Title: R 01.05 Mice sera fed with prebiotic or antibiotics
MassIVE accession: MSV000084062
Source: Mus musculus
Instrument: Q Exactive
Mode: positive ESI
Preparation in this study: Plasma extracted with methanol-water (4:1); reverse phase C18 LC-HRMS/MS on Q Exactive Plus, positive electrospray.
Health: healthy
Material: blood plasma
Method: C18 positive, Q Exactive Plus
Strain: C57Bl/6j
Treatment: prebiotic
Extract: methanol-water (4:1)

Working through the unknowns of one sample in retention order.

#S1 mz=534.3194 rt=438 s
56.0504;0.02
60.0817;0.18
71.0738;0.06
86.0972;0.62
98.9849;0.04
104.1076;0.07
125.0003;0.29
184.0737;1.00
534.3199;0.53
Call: Probably PC 18:2, C26H48NO8P, as [M+H]+. (p = 0.72).
Peaks: 60.0817 C3H10N+; 86.0972 C5H12N+; 104.1076 C5H14NO+; 125.0003 C2H6O4P+; 184.0737 C5H15NO4P+; 534.3199 C26H49NO8P+ (precursor)

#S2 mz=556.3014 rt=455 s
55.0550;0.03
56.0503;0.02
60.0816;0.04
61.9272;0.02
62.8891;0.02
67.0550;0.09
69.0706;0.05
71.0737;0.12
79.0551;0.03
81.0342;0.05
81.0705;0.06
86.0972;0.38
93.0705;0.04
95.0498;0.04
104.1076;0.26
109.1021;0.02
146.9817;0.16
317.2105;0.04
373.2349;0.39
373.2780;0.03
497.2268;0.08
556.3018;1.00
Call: Composition C26H48NNaO8P+; not identified further. (p = 0.94).
Peaks: 55.0550 C4H7+; 56.0503 C3H6N+; 60.0816 C3H10N+; 67.0550 C5H7+; 69.0706 C5H9+; 79.0551 C6H7+; 81.0342 C5H5O+; 81.0705 C6H9+; 86.0972 C5H12N+; 93.0705 C7H9+; 95.0498 C6H7O+; 104.1076 C5H14NO+; 109.1021 C8H13+; 146.9817 C2H5NaO4P+; 317.2105 C18H30NaO3+; 556.3018 C26H48NNaO8P+ (precursor)

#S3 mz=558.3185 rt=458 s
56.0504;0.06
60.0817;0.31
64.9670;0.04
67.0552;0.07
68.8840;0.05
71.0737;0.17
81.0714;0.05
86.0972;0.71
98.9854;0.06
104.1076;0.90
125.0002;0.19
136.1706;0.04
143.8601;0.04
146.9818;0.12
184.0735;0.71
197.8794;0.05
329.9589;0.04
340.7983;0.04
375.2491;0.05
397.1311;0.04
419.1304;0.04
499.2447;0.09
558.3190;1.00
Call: A weak lead: LPC 20:5;O, C28H48NO8P, [M+H]+. (p = 0.64).
Peaks: 56.0504 C3H6N+; 60.0817 C3H10N+; 67.0552 C5H7+; 86.0972 C5H12N+; 98.9854 H4O4P+; 104.1076 C5H14NO+; 125.0002 C2H6O4P+; 184.0735 C5H15NO4P+; 558.3190 C28H49NO8P+ (precursor)

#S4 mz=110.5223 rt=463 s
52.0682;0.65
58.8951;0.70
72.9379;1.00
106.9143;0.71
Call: Likely inorganic or metal-containing ion. (p = 0.65)

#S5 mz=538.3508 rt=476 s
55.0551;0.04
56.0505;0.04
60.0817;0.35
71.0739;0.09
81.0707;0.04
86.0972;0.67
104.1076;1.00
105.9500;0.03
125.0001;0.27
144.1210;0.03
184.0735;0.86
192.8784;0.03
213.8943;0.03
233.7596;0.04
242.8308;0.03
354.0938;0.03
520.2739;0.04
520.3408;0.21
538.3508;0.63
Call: Probably LPC 18:1;O, C26H52NO8P, as [M+H]+. (p = 0.89).
Peaks: 60.0817 C3H10N+; 86.0972 C5H12N+; 104.1076 C5H14NO+; 125.0001 C2H6O4P+; 184.0735 C5H15NO4P+; 520.3408 C26H51NO7P+ loss of H2O; 538.3508 C26H53NO8P+ (precursor)

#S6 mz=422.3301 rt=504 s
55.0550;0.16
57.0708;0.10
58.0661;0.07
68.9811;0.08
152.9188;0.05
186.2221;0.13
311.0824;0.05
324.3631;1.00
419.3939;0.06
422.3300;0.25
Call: Tentative formulas, best first: C22H48NO4S+, score 0.23. Low-mass fragments fit 58.0661 C3H8N+, 57.0708 C4H9+, 55.0550 C4H7+.

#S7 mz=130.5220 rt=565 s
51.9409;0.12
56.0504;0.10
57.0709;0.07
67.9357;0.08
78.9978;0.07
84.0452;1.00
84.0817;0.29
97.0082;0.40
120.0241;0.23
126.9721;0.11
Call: Not annotated.

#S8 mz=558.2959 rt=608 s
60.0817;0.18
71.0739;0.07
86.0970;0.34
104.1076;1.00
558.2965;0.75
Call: A weak lead: LPC 18:2, C26H50NO7P, [M+K]+. (p = 0.57).
Peaks: 60.0817 C3H10N+; 86.0970 C5H12N+; 104.1076 C5H14NO+; 558.2965 C26H50KNO7P+ (precursor)

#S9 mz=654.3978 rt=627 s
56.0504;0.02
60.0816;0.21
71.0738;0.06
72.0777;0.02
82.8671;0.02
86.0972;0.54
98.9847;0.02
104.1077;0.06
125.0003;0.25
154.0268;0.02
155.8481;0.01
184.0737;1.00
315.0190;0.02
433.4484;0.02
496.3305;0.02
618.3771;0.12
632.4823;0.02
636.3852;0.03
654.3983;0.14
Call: Tentative formulas, best first: C36H57NNaO8+, score 0.45. Mass differences fit 2 H2O to 618.3771. Low-mass fragments fit 104.1077 C5H14NO+, 86.0972 C5H12N+, 60.0816 C3H10N+.

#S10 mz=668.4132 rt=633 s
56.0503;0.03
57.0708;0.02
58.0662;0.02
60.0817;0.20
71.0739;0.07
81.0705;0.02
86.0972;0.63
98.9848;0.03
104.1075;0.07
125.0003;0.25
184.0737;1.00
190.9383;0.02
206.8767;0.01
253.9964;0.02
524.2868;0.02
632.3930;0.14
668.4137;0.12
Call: Tentative formulas, best first: C32H63NO11P+, score 0.71; C37H59NNaO8+, score 0.11. Top candidate: [M+H]+ of C32H62NO11P. Under C32H63NO11P+: assigned ions: 632.3930 C32H59NO9P+, 184.0737 C5H15NO4P+, 125.0003 C2H6O4P+, 104.1075 C5H14NO+, 86.0972 C5H12N+, 60.0817 C3H10N+. Mass differences fit 2 H2O to 632.3930.

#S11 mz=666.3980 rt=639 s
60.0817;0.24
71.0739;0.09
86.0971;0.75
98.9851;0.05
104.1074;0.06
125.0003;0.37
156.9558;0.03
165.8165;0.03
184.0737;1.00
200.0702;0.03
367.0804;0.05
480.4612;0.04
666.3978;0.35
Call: Probably PC 24:2;O3, C32H60NO11P, as [M+H]+. (p = 0.88).
Peaks: 60.0817 C3H10N+; 86.0971 C5H12N+; 98.9851 H4O4P+; 104.1074 C5H14NO+; 125.0003 C2H6O4P+; 184.0737 C5H15NO4P+; 367.0804 C13H20O10P+; 666.3978 C32H61NO11P+ (precursor)

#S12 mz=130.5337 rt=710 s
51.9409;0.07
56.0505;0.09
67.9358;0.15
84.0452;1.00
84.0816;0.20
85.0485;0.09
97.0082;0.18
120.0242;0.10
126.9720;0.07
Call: No confident match or formula.

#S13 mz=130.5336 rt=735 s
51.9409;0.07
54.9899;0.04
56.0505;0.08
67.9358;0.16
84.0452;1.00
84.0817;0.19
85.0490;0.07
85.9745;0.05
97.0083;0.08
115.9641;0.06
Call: Unknown.

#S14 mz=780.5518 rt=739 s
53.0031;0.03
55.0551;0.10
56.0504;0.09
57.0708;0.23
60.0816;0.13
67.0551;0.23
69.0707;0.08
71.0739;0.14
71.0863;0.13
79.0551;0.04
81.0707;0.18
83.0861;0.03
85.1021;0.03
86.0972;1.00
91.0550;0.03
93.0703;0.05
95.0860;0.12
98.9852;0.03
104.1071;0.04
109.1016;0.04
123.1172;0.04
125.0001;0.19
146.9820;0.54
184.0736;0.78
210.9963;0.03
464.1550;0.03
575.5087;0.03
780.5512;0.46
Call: Probably PC 34:2, C42H80NO8P, as [M+Na]+. Another ion of the same compound would help confirm this. (p = 0.87).
Peaks: 55.0551 C4H7+; 56.0504 C3H6N+; 57.0708 C4H9+; 60.0816 C3H10N+; 67.0551 C5H7+; 69.0707 C5H9+; 71.0863 C5H11+; 81.0707 C6H9+; 86.0972 C5H12N+; 93.0703 C7H9+; 95.0860 C7H11+; 109.1016 C8H13+; 146.9820 C2H5NaO4P+; 780.5512 C42H80NNaO8P+ (precursor)

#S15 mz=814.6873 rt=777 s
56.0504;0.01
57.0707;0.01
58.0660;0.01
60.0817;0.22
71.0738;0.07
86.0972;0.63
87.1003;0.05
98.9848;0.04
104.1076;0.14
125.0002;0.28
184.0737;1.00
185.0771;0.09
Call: Lipid SM 42:2;O2 (C47H93N2O6P, [M+H]+); chains and positions are not fixed. The selected precursor is its M+1 isotope peak. (p = 0.93)

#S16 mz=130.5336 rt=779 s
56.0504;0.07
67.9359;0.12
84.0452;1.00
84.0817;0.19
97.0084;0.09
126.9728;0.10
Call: Unassigned.

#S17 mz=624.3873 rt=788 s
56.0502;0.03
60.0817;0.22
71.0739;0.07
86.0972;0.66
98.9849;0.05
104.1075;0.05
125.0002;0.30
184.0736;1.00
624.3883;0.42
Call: A weak lead: PC 22:1;O2, C30H58NO10P, [M+H]+. (p = 0.94).
Peaks: 60.0817 C3H10N+; 86.0972 C5H12N+; 98.9849 H4O4P+; 104.1075 C5H14NO+; 125.0002 C2H6O4P+; 184.0736 C5H15NO4P+; 624.3883 C30H59NO10P+ (precursor)

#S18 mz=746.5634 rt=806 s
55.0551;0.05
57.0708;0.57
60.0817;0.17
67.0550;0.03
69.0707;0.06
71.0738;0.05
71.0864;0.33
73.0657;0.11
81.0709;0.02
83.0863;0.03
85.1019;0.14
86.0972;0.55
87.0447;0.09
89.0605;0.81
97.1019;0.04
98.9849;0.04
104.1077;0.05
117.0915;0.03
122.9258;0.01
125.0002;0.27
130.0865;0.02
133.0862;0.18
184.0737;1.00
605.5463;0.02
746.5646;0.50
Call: Low-mass fragments fit 104.1077 C5H14NO+, 89.0605 C4H9O2+, 87.0447 C4H7O2+, 86.0972 C5H12N+, 85.1019 C6H13+, 73.0657 C4H9O+, 71.0864 C5H11+, 69.0707 C5H9+, 60.0817 C3H10N+, 57.0708 C4H9+. Commonly read as 89.0605 (polyethylene glycol unit), though other structures fit.

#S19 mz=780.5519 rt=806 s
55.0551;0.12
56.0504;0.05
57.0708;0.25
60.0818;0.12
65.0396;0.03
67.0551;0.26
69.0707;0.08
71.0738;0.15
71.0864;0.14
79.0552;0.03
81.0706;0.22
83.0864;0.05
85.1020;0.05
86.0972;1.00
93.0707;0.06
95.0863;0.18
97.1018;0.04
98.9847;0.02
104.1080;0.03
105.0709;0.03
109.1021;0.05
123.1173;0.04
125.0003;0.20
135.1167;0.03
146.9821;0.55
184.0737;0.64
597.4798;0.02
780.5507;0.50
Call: Low-mass fragments fit 109.1021 C8H13+, 95.0863 C7H11+, 93.0707 C7H9+, 86.0972 C5H12N+, 83.0864 C6H11+, 81.0706 C6H9+, 71.0864 C5H11+, 69.0707 C5H9+, 67.0551 C5H7+, 60.0818 C3H10N+, 57.0708 C4H9+, 56.0504 C3H6N+, 55.0551 C4H7+.
